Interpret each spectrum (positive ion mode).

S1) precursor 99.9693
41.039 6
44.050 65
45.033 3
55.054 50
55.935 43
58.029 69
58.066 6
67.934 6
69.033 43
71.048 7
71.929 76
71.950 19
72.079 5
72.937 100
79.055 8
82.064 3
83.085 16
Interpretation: Not annotated.

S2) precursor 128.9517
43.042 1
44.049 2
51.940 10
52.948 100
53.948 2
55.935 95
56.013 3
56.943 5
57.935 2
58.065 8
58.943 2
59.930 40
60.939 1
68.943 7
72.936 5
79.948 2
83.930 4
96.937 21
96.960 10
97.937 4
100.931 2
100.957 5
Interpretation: Reads as inorganic or metal-containing ion.

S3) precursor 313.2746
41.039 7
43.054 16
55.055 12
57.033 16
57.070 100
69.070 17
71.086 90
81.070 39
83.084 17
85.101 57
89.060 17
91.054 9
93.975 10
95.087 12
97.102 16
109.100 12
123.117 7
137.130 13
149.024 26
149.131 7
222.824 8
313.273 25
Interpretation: Likely the lipid MG 16:0 (C19H38O4, [M+H-H2O]+).
Peak assignments: m/z 41.039 C3H5+; m/z 43.054 C3H7+; m/z 55.055 C4H7+; m/z 57.033 C3H5O+; m/z 57.070 C4H9+; m/z 69.070 C5H9+; m/z 71.086 C5H11+; m/z 81.070 C6H9+; m/z 83.084 C6H11+; m/z 85.101 C6H13+; m/z 91.054 C7H7+; m/z 109.100 C8H13+; m/z 123.117 C9H15+; m/z 313.273 C19H37O3+ precursor

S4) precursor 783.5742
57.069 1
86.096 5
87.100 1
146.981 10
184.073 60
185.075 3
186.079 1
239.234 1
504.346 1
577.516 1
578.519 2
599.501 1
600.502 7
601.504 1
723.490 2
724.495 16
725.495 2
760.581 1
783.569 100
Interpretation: Ion formula probably C42H82NNaO8P+. What was isolated is the M+1 isotope of that ion.

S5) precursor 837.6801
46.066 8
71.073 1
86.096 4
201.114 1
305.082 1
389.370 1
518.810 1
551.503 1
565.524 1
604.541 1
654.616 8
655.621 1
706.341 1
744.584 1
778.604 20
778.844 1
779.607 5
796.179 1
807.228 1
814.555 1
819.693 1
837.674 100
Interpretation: Losses from the precursor: C3H9N to 778.604. Low-mass fragments fit 86.096 C5H12N+.

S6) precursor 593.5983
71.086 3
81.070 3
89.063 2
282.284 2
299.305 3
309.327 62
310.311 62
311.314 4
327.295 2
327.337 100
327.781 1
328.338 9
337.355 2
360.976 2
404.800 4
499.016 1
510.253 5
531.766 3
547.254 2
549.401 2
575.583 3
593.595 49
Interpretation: Likely CCCCCCCCCCCCCCCCCC(=O)NCCNC(=O)CCCCCCCCCCCCCCCCC or a close isomer (C38H76N2O2, [M+H]+).
Peak assignments: m/z 309.327 C20H41N2+; m/z 310.311 C20H40NO+; m/z 327.337 C20H43N2O+; m/z 593.595 C38H77N2O2+ precursor
Chance of each structure for C38H76N2O2 [M+H]+: CCCCCCCCCCCCCCCCCC(=O)NCCNC(=O)CCCCCCCCCCCCCCCCC 0.73; other 0.27

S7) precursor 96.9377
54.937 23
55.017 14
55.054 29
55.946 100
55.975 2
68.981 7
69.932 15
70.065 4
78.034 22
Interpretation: Reads as inorganic or metal-containing ion.

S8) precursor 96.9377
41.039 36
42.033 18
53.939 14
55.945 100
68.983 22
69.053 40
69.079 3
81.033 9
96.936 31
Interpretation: Reads as inorganic or metal-containing ion. This scan alone may not settle the call.

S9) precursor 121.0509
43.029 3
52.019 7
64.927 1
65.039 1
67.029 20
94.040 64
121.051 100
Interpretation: [M+H]+ of C5H4N4, probably Purine, c1ncc2nc[nH]c2n1.
Peak assignments: m/z 52.019 C3H2N+; m/z 67.029 C3H3N2+; m/z 94.040 C4H4N3+; m/z 121.051 C5H5N4+ precursor
Chance of each structure for C5H4N4 [M+H]+: Purine, c1ncc2nc[nH]c2n1 0.86; other 0.14

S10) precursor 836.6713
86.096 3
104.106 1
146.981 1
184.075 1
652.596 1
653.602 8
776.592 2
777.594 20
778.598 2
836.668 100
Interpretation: The ion is C47H93N2NaO6P+. What was isolated is the M+1 isotope of that ion.

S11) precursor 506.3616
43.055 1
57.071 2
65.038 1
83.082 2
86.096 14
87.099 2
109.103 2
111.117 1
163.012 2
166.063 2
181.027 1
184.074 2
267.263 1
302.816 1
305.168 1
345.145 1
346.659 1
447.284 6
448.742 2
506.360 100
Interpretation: Likely formula C26H52NO6P ([M+H]+, ion C26H53NO6P+).

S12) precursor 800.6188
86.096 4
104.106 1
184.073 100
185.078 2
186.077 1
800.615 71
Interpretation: Ion formula probably C45H87NO8P+.
Peak assignments: m/z 184.073 C5H15NO4P+; m/z 800.615 C45H87NO8P+ precursor

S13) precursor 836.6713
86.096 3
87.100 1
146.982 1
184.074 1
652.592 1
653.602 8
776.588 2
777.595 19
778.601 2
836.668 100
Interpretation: The ion is C47H93N2NaO6P+. What was isolated is the M+1 isotope of that ion.

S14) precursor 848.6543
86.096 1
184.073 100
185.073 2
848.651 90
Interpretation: Likely formula C50H90NO7P ([M+H]+, ion C50H91NO7P+).
Peak assignments: m/z 184.073 C5H15NO4P+; m/z 848.651 C50H91NO7P+ precursor

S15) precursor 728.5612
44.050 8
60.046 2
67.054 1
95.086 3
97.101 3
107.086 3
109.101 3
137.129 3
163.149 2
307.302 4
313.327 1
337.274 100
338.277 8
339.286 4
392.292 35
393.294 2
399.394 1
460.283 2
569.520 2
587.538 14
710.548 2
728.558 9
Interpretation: Tentatively the lipid PE O-36:3 (C41H78NO7P, [M+H]+).
Peak assignments: m/z 44.050 C2H6N+; m/z 337.274 C21H37O3+; m/z 392.292 C20H43NO4P+; m/z 587.538 C39H71O3+; m/z 728.558 C41H79NO7P+ precursor

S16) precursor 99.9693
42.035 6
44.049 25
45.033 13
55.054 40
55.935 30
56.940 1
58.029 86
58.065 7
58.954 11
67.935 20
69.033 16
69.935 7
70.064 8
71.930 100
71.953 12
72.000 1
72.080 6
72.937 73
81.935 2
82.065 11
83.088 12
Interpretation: Not annotated.

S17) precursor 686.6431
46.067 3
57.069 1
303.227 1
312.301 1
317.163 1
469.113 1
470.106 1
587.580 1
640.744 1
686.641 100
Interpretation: The ion is C43H85NNaO3+. This ion alone may not settle the call.

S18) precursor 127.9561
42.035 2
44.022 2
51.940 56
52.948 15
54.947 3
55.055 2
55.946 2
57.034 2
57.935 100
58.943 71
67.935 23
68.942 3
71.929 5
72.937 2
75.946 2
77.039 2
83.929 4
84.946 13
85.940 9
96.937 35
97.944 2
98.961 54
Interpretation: Reads as inorganic or metal-containing ion.

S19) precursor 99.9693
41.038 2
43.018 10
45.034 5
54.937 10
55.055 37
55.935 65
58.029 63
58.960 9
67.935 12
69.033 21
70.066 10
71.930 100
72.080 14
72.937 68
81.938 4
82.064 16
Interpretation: Not annotated.

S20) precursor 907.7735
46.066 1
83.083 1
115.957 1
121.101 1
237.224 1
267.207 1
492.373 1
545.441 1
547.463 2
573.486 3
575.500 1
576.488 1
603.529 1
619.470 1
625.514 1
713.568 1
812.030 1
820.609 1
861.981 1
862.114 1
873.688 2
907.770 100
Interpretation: Ion formula probably C57H104NaO6+.

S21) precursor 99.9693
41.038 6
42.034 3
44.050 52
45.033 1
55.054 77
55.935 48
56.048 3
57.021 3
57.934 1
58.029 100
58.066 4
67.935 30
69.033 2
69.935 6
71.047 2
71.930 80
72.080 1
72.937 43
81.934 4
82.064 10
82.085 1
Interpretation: No confident match or formula.

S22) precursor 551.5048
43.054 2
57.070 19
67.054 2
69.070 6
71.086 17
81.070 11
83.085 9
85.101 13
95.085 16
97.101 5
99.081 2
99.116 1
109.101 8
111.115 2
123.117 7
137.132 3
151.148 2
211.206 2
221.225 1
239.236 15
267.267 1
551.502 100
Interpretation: Ion formula probably C35H67O4+.
Peak assignments: m/z 43.054 C3H7+; m/z 57.070 C4H9+; m/z 67.054 C5H7+; m/z 69.070 C5H9+; m/z 71.086 C5H11+; m/z 81.070 C6H9+; m/z 83.085 C6H11+; m/z 85.101 C6H13+; m/z 95.085 C7H11+; m/z 97.101 C7H13+; m/z 99.081 C6H11O+; m/z 99.116 C7H15+; m/z 109.101 C8H13+; m/z 123.117 C9H15+; m/z 137.132 C10H17+; m/z 151.148 C11H19+; m/z 211.206 C14H27O+; m/z 239.236 C16H31O+; m/z 267.267 C18H35O+; m/z 551.502 C35H67O4+ precursor

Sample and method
Species: Homo sapiens
MS platform: 6545 Q-TOF LC/MS
Study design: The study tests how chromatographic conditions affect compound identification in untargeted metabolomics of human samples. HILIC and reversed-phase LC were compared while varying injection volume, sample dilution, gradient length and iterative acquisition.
Dose: 15 uL injection
Title: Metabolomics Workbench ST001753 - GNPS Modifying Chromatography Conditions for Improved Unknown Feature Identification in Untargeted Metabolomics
